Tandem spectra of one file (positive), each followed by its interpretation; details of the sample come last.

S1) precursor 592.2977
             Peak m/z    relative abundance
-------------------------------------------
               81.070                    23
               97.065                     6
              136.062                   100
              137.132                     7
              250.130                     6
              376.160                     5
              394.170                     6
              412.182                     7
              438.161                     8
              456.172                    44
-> Tentative composition C27H46NO13+. A better scan would help confirm this. RT 5.6 min.

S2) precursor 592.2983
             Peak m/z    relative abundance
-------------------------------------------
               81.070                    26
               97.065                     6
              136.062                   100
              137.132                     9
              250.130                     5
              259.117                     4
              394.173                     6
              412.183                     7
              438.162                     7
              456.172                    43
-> Fragments with one fitting formula: 137.132 C10H17+, 136.062 C5H6N5+, 97.065 C6H9O+, 81.070 C6H9+. Commonly read as 136.062 (protonated adenine), though other structures fit. Formula candidates: C28H42N5O9+ (score 0.09, explains 100%). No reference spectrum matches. RT 5.7 min.

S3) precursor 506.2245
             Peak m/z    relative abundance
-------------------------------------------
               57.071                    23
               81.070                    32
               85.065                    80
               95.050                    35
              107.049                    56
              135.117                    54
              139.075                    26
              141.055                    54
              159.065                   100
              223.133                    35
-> Tentative composition C22H36NO12+. Another ion of the same compound would help confirm this. (p = 0.56). RT 5.7 min.
Assigned peaks: 223.133 C13H19O3+ | 159.065 C7H11O4+ | 141.055 C7H9O3+ | 139.075 C8H11O2+ | 135.117 C10H15+ | 107.049 C7H7O+ | 95.050 C6H7O+ | 85.065 C5H9O+ | 81.070 C6H9+ | 57.071 C4H9+

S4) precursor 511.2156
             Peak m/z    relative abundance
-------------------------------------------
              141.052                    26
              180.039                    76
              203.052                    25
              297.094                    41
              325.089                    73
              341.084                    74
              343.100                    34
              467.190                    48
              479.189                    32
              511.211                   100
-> Losses from the precursor: CH4O to 479.189. Formula candidates: C23H36NaO11+ (score 0.42, explains 91%). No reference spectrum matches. RT 5.7 min.

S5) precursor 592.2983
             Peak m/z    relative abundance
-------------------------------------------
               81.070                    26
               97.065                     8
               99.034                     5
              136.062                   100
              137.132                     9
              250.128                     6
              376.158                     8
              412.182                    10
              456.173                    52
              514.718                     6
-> Fragments with one fitting formula: 137.132 C10H17+, 136.062 C5H6N5+, 97.065 C6H9O+, 81.070 C6H9+. Commonly read as 136.062 (protonated adenine), though other structures fit. No formula scored well. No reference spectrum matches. RT 5.7 min.

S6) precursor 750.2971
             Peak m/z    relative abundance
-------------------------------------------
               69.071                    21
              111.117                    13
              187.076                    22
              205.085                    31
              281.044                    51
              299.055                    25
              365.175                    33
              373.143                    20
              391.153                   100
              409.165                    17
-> Formula candidates: C36H48NO16+ (score 0.51, explains 83%). Top candidate: [M+NH4]+ of C36H44O16. Under C36H48NO16+: fragment formulas: 409.165 C24H25O6+, 391.153 C24H23O5+, 373.143 C24H21O4+, 365.175 C23H25O4+, 299.055 C16H11O6+, 281.044 C16H9O5+, 205.085 C12H13O3+, 187.076 C12H11O2+, 111.117 C8H15+, 69.071 C5H9+. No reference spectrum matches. RT 5.7 min.

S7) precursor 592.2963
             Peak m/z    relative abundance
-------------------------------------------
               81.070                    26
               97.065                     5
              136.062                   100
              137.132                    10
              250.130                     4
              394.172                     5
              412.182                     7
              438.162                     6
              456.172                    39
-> Fragments with one fitting formula: 137.132 C10H17+, 136.062 C5H6N5+, 97.065 C6H9O+, 81.070 C6H9+. Commonly read as 136.062 (protonated adenine), though other structures fit. No formula scored well. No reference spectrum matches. RT 5.8 min.

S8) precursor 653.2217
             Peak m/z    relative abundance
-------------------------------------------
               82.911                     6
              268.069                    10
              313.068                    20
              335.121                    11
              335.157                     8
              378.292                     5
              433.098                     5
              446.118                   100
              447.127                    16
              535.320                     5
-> Tentative composition C32H38NaO13+. A better scan would help confirm this. (p = 0.59). RT 5.8 min.
Assigned peaks: 447.127 C20H24NaO10+ | 446.118 C20H23NaO10+• | 433.098 C17H21O13+ | 313.068 C15H14NaO6+

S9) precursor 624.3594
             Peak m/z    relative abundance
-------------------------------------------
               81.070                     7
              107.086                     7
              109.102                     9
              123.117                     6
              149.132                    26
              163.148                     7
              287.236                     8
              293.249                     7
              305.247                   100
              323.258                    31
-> Tentative composition C27H55NNaO13+. Another ion of the same compound would help confirm this. (p = 0.54). RT 5.8 min.
Assigned peaks: 323.258 C20H35O3+ | 305.247 C20H33O2+ | 293.249 C19H33O2+ | 163.148 C12H19+ | 149.132 C11H17+ | 123.117 C9H15+ | 109.102 C8H13+ | 107.086 C8H11+ | 81.070 C6H9+

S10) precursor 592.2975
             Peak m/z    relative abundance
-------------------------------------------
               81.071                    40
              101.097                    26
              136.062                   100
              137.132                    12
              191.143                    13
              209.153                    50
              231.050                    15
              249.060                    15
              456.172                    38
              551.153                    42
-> Fragments with one fitting formula: 137.132 C10H17+, 136.062 C5H6N5+, 101.097 C6H13O+, 81.071 C6H9+. Commonly read as 136.062 (protonated adenine), though other structures fit. No formula scored well. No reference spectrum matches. RT 5.8 min.

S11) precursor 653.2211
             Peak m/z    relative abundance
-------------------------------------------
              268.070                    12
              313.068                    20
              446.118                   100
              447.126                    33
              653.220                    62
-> Likely formula C32H38O13 ([M+Na]+, ion C32H38NaO13+). A better scan would help confirm this. (p = 0.84). RT 5.8 min.
Candidates for C32H38O13 [M+Na]+, with the chance of each: CC=C1C(OC2OC(CO)C(O)C(O)C2O)OC=C(C(=O)OCCc2ccc(O)cc2)C1CC(=O)Oc1ccc(CCO)cc1, p=0.05 | CC=C1C(OC2OC(CO)C(O)C(O)C2O)OC=C(C(=O)OCCc2ccc(O)cc2)C1CC(=O)OCCc1ccc(O)cc1, p=0.05 | other, p=0.90
Assigned peaks: 653.220 C32H38NaO13+ precursor | 447.126 C20H24NaO10+ | 446.118 C20H23NaO10+• | 313.068 C15H14NaO6+ | 268.070 C14H13NaO4+•

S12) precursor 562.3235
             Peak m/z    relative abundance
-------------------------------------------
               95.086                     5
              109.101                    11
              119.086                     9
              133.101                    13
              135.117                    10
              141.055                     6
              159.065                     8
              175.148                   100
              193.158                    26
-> Likely formula C27H44O11 ([M+NH4]+, ion C27H48NO11+). (p = 0.76). RT 5.8 min.
Assigned peaks: 193.158 C13H21O+ | 175.148 C13H19+ | 159.065 C7H11O4+ | 141.055 C7H9O3+ | 135.117 C10H15+ | 133.101 C10H13+ | 119.086 C9H11+ | 109.101 C8H13+ | 95.086 C7H11+

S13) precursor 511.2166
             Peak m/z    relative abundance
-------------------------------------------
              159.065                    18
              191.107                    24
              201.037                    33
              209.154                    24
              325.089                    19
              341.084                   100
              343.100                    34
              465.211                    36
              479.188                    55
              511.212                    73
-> Losses from the precursor: CH2O2 to 465.211. No formula scored well. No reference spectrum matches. RT 5.9 min.

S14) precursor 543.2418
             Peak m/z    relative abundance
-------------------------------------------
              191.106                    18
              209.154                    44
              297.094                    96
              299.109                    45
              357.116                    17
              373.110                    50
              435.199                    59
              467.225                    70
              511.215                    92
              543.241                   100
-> Tentative composition C24H40NaO12+. (p = 0.76). RT 6.0 min.
Assigned peaks: 543.241 C24H40NaO12+ precursor | 511.215 C23H36NaO11+ (loss of CH4O) | 467.225 C22H36NaO9+ (loss of C2H4O3) | 435.199 C21H32NaO8+ (loss of C3H8O4) | 373.110 C14H22NaO10+ (loss of C10H18O2) | 357.116 C14H22NaO9+ (loss of C10H18O3) | 297.094 C12H18NaO7+ | 209.154 C13H21O2+ | 191.106 C12H15O2+

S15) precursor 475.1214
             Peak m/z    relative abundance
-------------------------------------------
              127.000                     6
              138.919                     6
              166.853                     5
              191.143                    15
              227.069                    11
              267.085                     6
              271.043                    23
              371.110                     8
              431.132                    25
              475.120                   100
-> [M+Na]+ of C21H24O11; a weak lead is 7-Hydroxybutylidenephthalide 7-(6-malonylglucoside), CCCC=C1OC(=O)c2c(OC3OC(COC(=O)CC(=O)O)C(O)C(O)C3O)cccc21 or something close to it. (p = 0.63). RT 6.0 min.
Candidates for C21H24O11 [M+Na]+, with the chance of each: 7-Hydroxybutylidenephthalide 7-(6-malonylglucoside), CCCC=C1OC(=O)c2c(OC3OC(COC(=O)CC(=O)O)C(O)C(O)C3O)cccc21, p=0.63 | other, p=0.37
Assigned peaks: 475.120 C21H24NaO11+ precursor | 431.132 C20H24NaO9+ (loss of CO2) | 371.110 C18H20NaO7+ (loss of C3H4O4) | 271.043 C9H12NaO8+ | 267.085 C11H16NaO6+ | 227.069 C12H12NaO3+ | 191.143 C13H19O+ | 127.000 C3H4NaO4+

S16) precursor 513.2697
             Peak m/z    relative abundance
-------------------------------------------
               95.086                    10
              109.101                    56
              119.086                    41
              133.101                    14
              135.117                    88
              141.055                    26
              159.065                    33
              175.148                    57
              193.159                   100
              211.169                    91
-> Formula candidates: C26H41O10+ (score 0.87, explains 100%). Under C26H41O10+: main product ions: 211.169 C13H23O2+, 193.159 C13H21O+, 175.148 C13H19+, 159.065 C7H11O4+, 141.055 C7H9O3+, 135.117 C10H15+, 133.101 C10H13+, 119.086 C9H11+, 109.101 C8H13+, 95.086 C7H11+. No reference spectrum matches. RT 6.1 min.

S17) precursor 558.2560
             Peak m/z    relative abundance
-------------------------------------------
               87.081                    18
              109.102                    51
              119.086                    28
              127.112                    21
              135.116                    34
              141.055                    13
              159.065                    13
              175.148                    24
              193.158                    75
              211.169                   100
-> Likely formula C26H36O12 ([M+NH4]+, ion C26H40NO12+). A better scan would help confirm this. (p = 0.89). RT 6.1 min.
Assigned peaks: 211.169 C13H23O2+ | 193.158 C13H21O+ | 175.148 C13H19+ | 159.065 C7H11O4+ | 141.055 C7H9O3+ | 135.116 C10H15+ | 127.112 C8H15O+ | 119.086 C9H11+ | 109.102 C8H13+ | 87.081 C5H11O+

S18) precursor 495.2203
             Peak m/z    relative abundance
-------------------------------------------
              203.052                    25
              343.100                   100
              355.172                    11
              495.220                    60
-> Formula candidates: C23H36NaO10+ (score 0.78, explains 95%). Top candidate: [M+Na]+ of C23H36O10. Under C23H36NaO10+: assigned ions: 355.172 C16H28NaO7+, 343.100 C13H20NaO9+, 203.052 C6H12NaO6+. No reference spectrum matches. RT 6.1 min.

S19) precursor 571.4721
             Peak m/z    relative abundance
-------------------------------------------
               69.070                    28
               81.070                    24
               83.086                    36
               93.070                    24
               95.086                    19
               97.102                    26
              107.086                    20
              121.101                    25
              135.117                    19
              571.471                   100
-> Tentative composition C37H63O4+. RT 6.1 min.
Assigned peaks: 571.471 C37H63O4+ precursor | 135.117 C10H15+ | 121.101 C9H13+ | 107.086 C8H11+ | 97.102 C7H13+ | 95.086 C7H11+ | 93.070 C7H9+ | 83.086 C6H11+ | 81.070 C6H9+ | 69.070 C5H9+

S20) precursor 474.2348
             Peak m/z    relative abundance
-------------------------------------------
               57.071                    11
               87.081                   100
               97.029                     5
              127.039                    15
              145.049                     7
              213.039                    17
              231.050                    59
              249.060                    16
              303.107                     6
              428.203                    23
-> Tentative composition C22H36NO10+. (p = 0.51). RT 6.1 min.
Assigned peaks: 428.203 C21H32O9+• | 303.107 C13H19O8+ (loss of C9H17NO2) | 249.060 C9H13O8+ | 231.050 C9H11O7+ | 213.039 C9H9O6+ | 145.049 C6H9O4+ | 127.039 C6H7O3+ | 97.029 C5H5O2+ | 87.081 C5H11O+ | 57.071 C4H9+

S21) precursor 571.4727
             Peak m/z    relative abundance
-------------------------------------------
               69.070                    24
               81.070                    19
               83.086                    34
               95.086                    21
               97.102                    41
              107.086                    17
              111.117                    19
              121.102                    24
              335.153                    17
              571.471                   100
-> Tentative composition C37H63O4+. RT 6.1 min.
Assigned peaks: 571.471 C37H63O4+ precursor | 121.102 C9H13+ | 111.117 C8H15+ | 107.086 C8H11+ | 97.102 C7H13+ | 95.086 C7H11+ | 83.086 C6H11+ | 81.070 C6H9+ | 69.070 C5H9+

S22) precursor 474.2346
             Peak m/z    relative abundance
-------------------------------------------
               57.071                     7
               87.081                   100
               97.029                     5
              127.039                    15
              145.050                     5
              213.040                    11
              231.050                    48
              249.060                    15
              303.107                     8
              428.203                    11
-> Tentative composition C22H36NO10+. (p = 0.51). RT 6.1 min.
Assigned peaks: 303.107 C13H19O8+ (loss of C9H17NO2) | 249.060 C9H13O8+ | 231.050 C9H11O7+ | 213.040 C9H9O6+ | 145.050 C6H9O4+ | 127.039 C6H7O3+ | 97.029 C5H5O2+ | 87.081 C5H11O+ | 57.071 C4H9+

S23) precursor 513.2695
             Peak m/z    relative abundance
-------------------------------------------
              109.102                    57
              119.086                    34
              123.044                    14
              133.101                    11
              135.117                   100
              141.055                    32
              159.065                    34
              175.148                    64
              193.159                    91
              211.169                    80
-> Tentative composition C26H41O10+. Another ion of the same compound would help confirm this. (p = 0.62). RT 6.2 min.
Assigned peaks: 211.169 C13H23O2+ | 193.159 C13H21O+ | 175.148 C13H19+ | 159.065 C7H11O4+ | 141.055 C7H9O3+ | 135.117 C10H15+ | 133.101 C10H13+ | 123.044 C7H7O2+ | 119.086 C9H11+ | 109.102 C8H13+

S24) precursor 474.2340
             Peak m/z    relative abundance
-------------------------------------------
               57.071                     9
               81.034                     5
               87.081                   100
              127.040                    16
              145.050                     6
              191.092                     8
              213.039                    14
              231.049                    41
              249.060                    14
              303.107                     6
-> Tentative composition C22H36NO10+. (p = 0.51). RT 6.2 min.
Assigned peaks: 303.107 C13H19O8+ (loss of C9H17NO2) | 249.060 C9H13O8+ | 231.049 C9H11O7+ | 213.039 C9H9O6+ | 191.092 C8H15O5+ | 145.050 C6H9O4+ | 127.040 C6H7O3+ | 87.081 C5H11O+ | 81.034 C5H5O+ | 57.071 C4H9+

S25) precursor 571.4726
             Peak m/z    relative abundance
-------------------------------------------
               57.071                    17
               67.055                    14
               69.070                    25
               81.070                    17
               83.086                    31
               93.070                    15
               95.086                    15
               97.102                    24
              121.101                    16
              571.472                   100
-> Tentative composition C37H63O4+. RT 6.2 min.
Assigned peaks: 571.472 C37H63O4+ precursor | 121.101 C9H13+ | 97.102 C7H13+ | 95.086 C7H11+ | 93.070 C7H9+ | 83.086 C6H11+ | 81.070 C6H9+ | 69.070 C5H9+ | 67.055 C5H7+ | 57.071 C4H9+

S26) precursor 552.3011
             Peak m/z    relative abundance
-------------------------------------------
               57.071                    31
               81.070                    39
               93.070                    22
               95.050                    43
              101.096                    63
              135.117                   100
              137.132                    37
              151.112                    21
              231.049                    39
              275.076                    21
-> Likely formula C25H42O12 ([M+NH4]+, ion C25H46NO12+). (p = 0.77). RT 6.2 min.
Assigned peaks: 275.076 C11H15O8+ | 151.112 C10H15O+ | 137.132 C10H17+ | 135.117 C10H15+ | 101.096 C6H13O+ | 95.050 C6H7O+ | 93.070 C7H9+ | 81.070 C6H9+ | 57.071 C4H9+

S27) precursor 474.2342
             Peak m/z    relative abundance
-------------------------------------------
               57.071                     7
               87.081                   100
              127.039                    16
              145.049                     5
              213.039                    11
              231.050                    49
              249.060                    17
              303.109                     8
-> Tentative composition C22H36NO10+. (p = 0.51). RT 6.2 min.
Assigned peaks: 303.109 C13H19O8+ (loss of C9H17NO2) | 249.060 C9H13O8+ | 231.050 C9H11O7+ | 213.039 C9H9O6+ | 145.049 C6H9O4+ | 127.039 C6H7O3+ | 87.081 C5H11O+ | 57.071 C4H9+

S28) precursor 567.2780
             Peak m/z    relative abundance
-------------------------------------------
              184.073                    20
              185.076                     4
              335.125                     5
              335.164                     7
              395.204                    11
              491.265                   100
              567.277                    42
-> Tentative composition C29H43O11+. A better scan would help confirm this. (p = 0.54). RT 6.2 min.
Assigned peaks: 567.277 C29H43O11+ precursor | 491.265 C27H39O8+ (loss of C2H4O3) | 184.073 C9H12O4+•

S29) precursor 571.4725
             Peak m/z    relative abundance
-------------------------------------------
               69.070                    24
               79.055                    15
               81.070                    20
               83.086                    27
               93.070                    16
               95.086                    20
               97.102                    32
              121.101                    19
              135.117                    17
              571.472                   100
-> Tentative composition C37H63O4+. RT 6.2 min.
Assigned peaks: 571.472 C37H63O4+ precursor | 135.117 C10H15+ | 121.101 C9H13+ | 97.102 C7H13+ | 95.086 C7H11+ | 93.070 C7H9+ | 83.086 C6H11+ | 81.070 C6H9+ | 79.055 C6H7+ | 69.070 C5H9+

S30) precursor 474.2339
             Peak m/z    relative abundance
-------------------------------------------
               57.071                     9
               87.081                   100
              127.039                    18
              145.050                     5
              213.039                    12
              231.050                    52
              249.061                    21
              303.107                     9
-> Tentative composition C22H36NO10+. (p = 0.51). RT 6.2 min.
Assigned peaks: 303.107 C13H19O8+ (loss of C9H17NO2) | 249.061 C9H13O8+ | 231.050 C9H11O7+ | 213.039 C9H9O6+ | 145.050 C6H9O4+ | 127.039 C6H7O3+ | 87.081 C5H11O+ | 57.071 C4H9+

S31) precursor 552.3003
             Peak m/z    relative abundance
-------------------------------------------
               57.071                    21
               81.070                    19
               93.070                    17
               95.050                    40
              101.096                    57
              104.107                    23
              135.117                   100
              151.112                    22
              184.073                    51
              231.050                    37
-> Fragments with one fitting formula: 151.112 C10H15O+, 135.117 C10H15+, 104.107 C5H14NO+, 101.096 C6H13O+, 95.050 C6H7O+, 93.070 C7H9+, 81.070 C6H9+. Commonly read as 104.107 (choline), though other structures fit. No formula scored well. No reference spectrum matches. RT 6.2 min.

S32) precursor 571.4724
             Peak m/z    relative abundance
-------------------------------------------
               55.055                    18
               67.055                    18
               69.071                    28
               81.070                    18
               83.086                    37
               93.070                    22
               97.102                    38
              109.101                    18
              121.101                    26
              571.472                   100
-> Tentative composition C37H63O4+. RT 6.2 min.
Assigned peaks: 571.472 C37H63O4+ precursor | 121.101 C9H13+ | 109.101 C8H13+ | 97.102 C7H13+ | 93.070 C7H9+ | 83.086 C6H11+ | 81.070 C6H9+ | 69.071 C5H9+ | 67.055 C5H7+ | 55.055 C4H7+

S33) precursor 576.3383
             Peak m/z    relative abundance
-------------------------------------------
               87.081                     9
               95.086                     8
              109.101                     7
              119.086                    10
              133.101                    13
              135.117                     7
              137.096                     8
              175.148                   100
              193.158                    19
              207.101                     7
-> Formula candidates: C28H50NO11+ (score 0.80, explains 95%). Under C28H50NO11+: fragment formulas: 207.101 C12H15O3+, 193.158 C13H21O+, 175.148 C13H19+, 137.096 C9H13O+, 135.117 C10H15+, 133.101 C10H13+, 119.086 C9H11+, 109.101 C8H13+, 95.086 C7H11+, 87.081 C5H11O+. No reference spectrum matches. RT 6.2 min.

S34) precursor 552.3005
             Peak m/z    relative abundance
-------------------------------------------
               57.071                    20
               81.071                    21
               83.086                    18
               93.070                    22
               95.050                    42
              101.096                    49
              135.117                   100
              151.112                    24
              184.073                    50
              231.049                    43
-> Fragments with one fitting formula: 151.112 C10H15O+, 135.117 C10H15+, 101.096 C6H13O+, 95.050 C6H7O+, 93.070 C7H9+, 83.086 C6H11+, 81.071 C6H9+. No formula scored well. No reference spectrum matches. RT 6.2 min.

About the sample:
Source: Levisticum officinale
MS platform: Orbitrap Fusion
Study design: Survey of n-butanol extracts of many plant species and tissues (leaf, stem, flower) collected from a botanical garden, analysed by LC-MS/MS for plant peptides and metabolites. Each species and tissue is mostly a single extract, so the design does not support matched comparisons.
Material: leaf
Setting: botanical garden, adult live plants
Title: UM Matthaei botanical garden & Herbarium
